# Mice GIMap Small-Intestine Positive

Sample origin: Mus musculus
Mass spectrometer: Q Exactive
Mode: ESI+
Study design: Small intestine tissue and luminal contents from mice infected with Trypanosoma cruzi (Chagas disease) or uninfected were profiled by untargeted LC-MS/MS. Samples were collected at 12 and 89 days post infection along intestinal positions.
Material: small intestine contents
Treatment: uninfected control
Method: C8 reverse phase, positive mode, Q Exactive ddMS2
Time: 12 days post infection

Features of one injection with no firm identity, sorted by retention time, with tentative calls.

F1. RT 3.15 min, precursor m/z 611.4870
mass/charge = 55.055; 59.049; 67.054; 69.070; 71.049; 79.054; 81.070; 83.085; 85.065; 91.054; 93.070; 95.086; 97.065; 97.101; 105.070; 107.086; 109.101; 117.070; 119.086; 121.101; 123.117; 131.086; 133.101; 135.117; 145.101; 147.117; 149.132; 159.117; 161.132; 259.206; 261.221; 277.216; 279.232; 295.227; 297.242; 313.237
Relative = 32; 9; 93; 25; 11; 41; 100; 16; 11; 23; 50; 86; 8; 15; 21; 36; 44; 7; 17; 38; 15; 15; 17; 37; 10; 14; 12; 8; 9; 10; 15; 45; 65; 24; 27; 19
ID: Best ion formula, uncertain: C36H67O7+.
Peaks: 313.237 C18H33O4+; 297.242 C18H33O3+; 295.227 C18H31O3+; 279.232 C18H31O2+; 277.216 C18H29O2+; 261.221 C18H29O+; 259.206 C18H27O+; 161.132 C12H17+; 159.117 C12H15+; 149.132 C11H17+; 147.117 C11H15+; 145.101 C11H13+; 135.117 C10H15+; 133.101 C10H13+; 131.086 C10H11+; 123.117 C9H15+; 121.101 C9H13+; 119.086 C9H11+; 117.070 C9H9+; 109.101 C8H13+; 107.086 C8H11+; 105.070 C8H9+; 97.101 C7H13+; 97.065 C6H9O+; 95.086 C7H11+; 93.070 C7H9+; 91.054 C7H7+; 85.065 C5H9O+; 83.085 C6H11+; 81.070 C6H9+; 79.054 C6H7+; 71.049 C4H7O+; 69.070 C5H9+; 67.054 C5H7+; 59.049 C3H7O+; 55.055 C4H7+
Candidates for C36H68O8 [M+H-H2O]+, with the chance of each: 7% CCCCCC=CCC(O)C(O)CCCCCCCC(=O)OC(CCCCCCCC(=O)O)C(O)CCCCCCCCO (in silico); 6% CCCCCC=CCC(O)C(O)CCCCCCCC(=O)OC(CCCCCCCC(=O)O)C(O)CC(O)CCCCCC (in silico); 87% none of these

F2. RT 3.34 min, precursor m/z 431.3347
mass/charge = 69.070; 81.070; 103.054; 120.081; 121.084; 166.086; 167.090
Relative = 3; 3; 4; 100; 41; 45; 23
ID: Best ion formula, uncertain: C27H44NO3+. What was isolated is the M+1 isotope of that ion.

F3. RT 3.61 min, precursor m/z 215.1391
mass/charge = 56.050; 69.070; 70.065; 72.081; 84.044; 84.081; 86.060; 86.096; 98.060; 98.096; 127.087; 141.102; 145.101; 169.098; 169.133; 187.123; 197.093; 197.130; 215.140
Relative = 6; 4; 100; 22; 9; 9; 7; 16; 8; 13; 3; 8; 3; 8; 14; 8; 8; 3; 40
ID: [M+H]+ of C10H18N2O3; probably H-Pro-Val-OH, CC(C)C(NC(=O)C1CCCN1)C(=O)O or a near isomer. Likely class: Carboxylic acids and derivatives.
Peaks: 215.140 precursor; 169.133 C9H17N2O+; 169.098 C8H13N2O2+; 141.102 C7H13N2O+; 98.096 C6H12N+; 98.060 C5H8NO+; 86.096 C5H12N+; 86.060 C4H8NO+; 84.081 C5H10N+; 84.044 C4H6NO+; 72.081 C4H10N+; 70.065 C4H8N+; 56.050 C3H6N+
Candidates for C10H18N2O3 [M+H]+, with the chance of each: 71% H-Pro-Val-OH, CC(C)C(NC(=O)C1CCCN1)C(=O)O; 29% none of these

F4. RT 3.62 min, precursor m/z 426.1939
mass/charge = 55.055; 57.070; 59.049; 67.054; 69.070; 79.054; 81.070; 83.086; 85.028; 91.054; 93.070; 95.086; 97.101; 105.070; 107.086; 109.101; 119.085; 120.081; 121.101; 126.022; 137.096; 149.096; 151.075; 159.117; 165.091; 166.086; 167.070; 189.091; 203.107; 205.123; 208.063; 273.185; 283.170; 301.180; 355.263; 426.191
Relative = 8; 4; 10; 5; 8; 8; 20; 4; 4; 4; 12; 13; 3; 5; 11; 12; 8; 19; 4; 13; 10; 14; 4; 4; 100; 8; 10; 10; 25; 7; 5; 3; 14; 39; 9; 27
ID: Best ion formula, uncertain: C21H32NO6S+.
Peaks: 426.191 precursor; 301.180 C19H25O3+; 283.170 C19H23O2+; 208.063 C7H14NO4S+; 205.123 C13H17O2+; 203.107 C13H15O2+; 189.091 C12H13O2+; 167.070 C9H11O3+; 166.086 C9H12NO2+; 165.091 C10H13O2+; 159.117 C12H15+; 149.096 C10H13O+; 137.096 C9H13O+; 126.022 C2H8NO3S+; 120.081 C8H10N+; 119.085 C9H11+; 109.101 C8H13+; 107.086 C8H11+; 105.070 C8H9+; 95.086 C7H11+; 93.070 C7H9+; 91.054 C7H7+; 81.070 C6H9+; 79.054 C6H7+; 69.070 C5H9+; 67.054 C5H7+; 59.049 C3H7O+; 55.055 C4H7+

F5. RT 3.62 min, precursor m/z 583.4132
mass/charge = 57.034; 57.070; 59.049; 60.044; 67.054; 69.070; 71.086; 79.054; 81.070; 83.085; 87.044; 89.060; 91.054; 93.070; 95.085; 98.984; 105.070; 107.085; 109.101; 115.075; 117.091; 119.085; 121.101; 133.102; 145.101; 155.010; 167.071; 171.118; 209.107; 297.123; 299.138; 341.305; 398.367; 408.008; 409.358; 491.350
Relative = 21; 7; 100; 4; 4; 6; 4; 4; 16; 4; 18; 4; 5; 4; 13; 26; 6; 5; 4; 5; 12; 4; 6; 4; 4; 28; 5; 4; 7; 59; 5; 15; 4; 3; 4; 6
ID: Low-mass fragments fit 121.101 C9H13+, 117.091 C6H13O2+, 115.075 C6H11O2+, 107.085 C8H11+, 105.070 C8H9+, 95.085 C7H11+, 91.054 C7H7+, 87.044 C4H7O2+, 81.070 C6H9+, 69.070 C5H9+, 59.049 C3H7O+, 57.070 C4H9+, 57.034 C3H5O+.

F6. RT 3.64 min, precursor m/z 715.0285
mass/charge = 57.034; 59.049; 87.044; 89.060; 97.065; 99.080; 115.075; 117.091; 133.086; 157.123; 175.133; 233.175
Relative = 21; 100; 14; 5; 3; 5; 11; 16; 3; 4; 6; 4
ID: Low-mass fragments fit 117.091 C6H13O2+, 115.075 C6H11O2+, 99.080 C6H11O+, 87.044 C4H7O2+, 59.049 C3H7O+, 57.034 C3H5O+.

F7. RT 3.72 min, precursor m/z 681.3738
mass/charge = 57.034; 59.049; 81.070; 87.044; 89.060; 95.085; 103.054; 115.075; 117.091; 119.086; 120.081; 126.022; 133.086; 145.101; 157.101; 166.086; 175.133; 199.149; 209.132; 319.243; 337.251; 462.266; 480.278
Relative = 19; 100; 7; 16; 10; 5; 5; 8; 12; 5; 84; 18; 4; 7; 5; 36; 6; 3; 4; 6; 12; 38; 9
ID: Low-mass fragments fit 157.101 C12H13+, 145.101 C11H13+, 120.081 C8H10N+, 119.086 C9H11+, 117.091 C6H13O2+, 115.075 C6H11O2+, 95.085 C7H11+, 89.060 C4H9O2+, 87.044 C4H7O2+, 81.070 C6H9+, 59.049 C3H7O+, 57.034 C3H5O+. Often a marker: 120.081 (phenylalanine immonium); isomers are possible. Tentative formulas, best first: C30H57N4O11S+ 0.16.

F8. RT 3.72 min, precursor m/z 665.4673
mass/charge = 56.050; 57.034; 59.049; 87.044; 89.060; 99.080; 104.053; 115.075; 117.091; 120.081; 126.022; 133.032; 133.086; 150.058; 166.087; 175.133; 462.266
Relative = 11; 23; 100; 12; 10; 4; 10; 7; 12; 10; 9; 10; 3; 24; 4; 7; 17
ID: Low-mass fragments fit 120.081 C8H10N+, 117.091 C6H13O2+, 115.075 C6H11O2+, 89.060 C4H9O2+, 87.044 C4H7O2+, 59.049 C3H7O+, 57.034 C3H5O+, 56.050 C3H6N+.

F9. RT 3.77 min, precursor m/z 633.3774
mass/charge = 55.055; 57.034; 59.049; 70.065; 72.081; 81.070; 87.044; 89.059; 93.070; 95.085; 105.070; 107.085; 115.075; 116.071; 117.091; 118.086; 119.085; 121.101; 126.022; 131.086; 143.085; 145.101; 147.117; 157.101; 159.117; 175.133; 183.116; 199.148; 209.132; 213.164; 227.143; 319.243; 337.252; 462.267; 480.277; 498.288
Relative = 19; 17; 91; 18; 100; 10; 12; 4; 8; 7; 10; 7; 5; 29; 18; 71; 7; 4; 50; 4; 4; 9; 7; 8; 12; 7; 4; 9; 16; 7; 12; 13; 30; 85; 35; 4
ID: Best ion formula, uncertain: C31H57N2O9S+.
Peaks: 498.288 C26H44NO6S+; 319.243 C24H31+; 227.143 C16H19O+; 213.164 C16H21+; 199.148 C15H19+; 183.116 C14H15+; 175.133 C9H19O3+; 159.117 C12H15+; 157.101 C12H13+; 147.117 C11H15+; 145.101 C11H13+; 131.086 C10H11+; 126.022 C2H8NO3S+; 119.085 C9H11+; 118.086 C5H12NO2+; 117.091 C6H13O2+; 116.071 C5H10NO2+; 115.075 C6H11O2+; 107.085 C8H11+; 105.070 C8H9+; 95.085 C7H11+; 93.070 C7H9+; 87.044 C4H7O2+; 81.070 C6H9+; 72.081 C4H10N+; 70.065 C4H8N+; 59.049 C3H7O+; 57.034 C3H5O+; 55.055 C4H7+

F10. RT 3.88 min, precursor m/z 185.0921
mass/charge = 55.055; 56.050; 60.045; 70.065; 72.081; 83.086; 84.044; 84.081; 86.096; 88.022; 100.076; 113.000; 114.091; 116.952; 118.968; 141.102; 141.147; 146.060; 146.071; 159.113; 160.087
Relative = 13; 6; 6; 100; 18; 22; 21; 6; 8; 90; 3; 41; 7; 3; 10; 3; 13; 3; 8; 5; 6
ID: Best ion formula, uncertain: C8H13N2O3+.
Peaks: 114.091 C6H12NO+; 86.096 C5H12N+; 84.081 C5H10N+; 84.044 C4H6NO+; 83.086 C6H11+; 72.081 C4H10N+; 70.065 C4H8N+; 60.045 C2H6NO+; 56.050 C3H6N+; 55.055 C4H7+

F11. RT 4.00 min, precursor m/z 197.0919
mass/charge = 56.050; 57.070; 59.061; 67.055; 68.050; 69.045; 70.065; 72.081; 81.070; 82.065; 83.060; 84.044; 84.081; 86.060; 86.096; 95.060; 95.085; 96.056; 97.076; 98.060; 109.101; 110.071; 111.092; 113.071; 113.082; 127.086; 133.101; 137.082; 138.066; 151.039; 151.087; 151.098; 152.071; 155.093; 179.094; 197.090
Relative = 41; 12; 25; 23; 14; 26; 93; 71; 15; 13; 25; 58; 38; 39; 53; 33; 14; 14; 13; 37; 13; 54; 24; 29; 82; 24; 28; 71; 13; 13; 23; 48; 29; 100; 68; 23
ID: Best ion formula, uncertain: C9H13N2O3+. Another ion of the same compound would help confirm this.
Peaks: 197.090 precursor; 152.071 C8H10NO2+; 151.087 C8H11N2O+; 151.039 C8H7O3+; 127.086 C6H11N2O+; 113.071 C5H9N2O+; 111.092 C6H11N2+; 109.101 C8H13+; 98.060 C5H8NO+; 97.076 C5H9N2+; 95.085 C7H11+; 95.060 C5H7N2+; 86.060 C4H8NO+; 84.081 C5H10N+; 84.044 C4H6NO+; 83.060 C4H7N2+; 82.065 C5H8N+; 81.070 C6H9+; 72.081 C4H10N+; 70.065 C4H8N+; 69.045 C3H5N2+; 68.050 C4H6N+; 67.055 C5H7+; 59.061 C2H7N2+; 57.070 C4H9+; 56.050 C3H6N+

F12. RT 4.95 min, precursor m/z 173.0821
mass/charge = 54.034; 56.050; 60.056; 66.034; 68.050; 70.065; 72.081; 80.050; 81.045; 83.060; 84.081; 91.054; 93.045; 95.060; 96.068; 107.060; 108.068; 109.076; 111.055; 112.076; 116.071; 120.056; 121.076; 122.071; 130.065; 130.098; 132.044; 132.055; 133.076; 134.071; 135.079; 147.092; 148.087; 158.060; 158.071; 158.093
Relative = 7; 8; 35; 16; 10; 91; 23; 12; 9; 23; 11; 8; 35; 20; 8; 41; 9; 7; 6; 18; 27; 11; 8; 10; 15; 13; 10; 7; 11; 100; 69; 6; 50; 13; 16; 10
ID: Best ion formula, uncertain: C9H9N4+. Another ion of the same compound would help confirm this.

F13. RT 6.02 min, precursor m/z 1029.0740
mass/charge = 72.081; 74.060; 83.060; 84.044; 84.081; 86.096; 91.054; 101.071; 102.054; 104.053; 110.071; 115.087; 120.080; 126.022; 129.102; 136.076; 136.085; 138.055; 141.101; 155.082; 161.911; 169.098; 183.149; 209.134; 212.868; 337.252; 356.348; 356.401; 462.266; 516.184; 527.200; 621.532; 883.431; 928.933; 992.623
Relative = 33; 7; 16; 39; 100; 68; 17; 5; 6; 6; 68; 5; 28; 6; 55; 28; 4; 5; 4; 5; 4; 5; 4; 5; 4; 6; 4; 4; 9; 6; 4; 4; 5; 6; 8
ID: Low-mass fragments fit 136.076 C8H10NO+, 129.102 C6H13N2O+, 120.080 C8H10N+, 115.087 C5H11N2O+, 110.071 C5H8N3+, 101.071 C4H9N2O+, 91.054 C7H7+, 86.096 C5H12N+, 84.081 C5H10N+, 84.044 C4H6NO+, 83.060 C4H7N2+, 74.060 C3H8NO+, 72.081 C4H10N+. Often a marker: 136.076 (tyrosine immonium), 120.080 (phenylalanine immonium), 110.071 (histidine immonium); isomers are possible.

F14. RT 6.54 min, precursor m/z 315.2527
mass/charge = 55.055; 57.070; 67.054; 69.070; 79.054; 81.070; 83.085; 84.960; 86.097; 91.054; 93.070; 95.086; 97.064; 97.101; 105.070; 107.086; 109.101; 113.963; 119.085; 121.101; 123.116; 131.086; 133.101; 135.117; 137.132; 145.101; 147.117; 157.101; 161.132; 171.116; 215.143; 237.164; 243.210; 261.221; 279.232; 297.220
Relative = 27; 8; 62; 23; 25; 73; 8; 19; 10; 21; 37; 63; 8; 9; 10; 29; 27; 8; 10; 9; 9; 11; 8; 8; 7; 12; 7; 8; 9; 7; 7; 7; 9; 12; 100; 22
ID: Precursor loses 2 H2O to 279.232, 3 H2O to 261.221. Low-mass fragments fit 137.132 C10H17+, 123.116 C9H15+, 109.101 C8H13+, 107.086 C8H11+, 105.070 C8H9+, 97.101 C7H13+, 97.064 C6H9O+, 95.086 C7H11+, 93.070 C7H9+, 91.054 C7H7+, 86.097 C5H12N+, 83.085 C6H11+, 81.070 C6H9+, 79.054 C6H7+, 69.070 C5H9+, 67.054 C5H7+, 57.070 C4H9+, 55.055 C4H7+. Often a marker: 91.054 (benzyl or tropylium); isomers are possible.

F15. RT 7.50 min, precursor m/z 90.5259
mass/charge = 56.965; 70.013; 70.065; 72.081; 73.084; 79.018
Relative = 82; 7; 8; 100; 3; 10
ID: No confident match or formula.
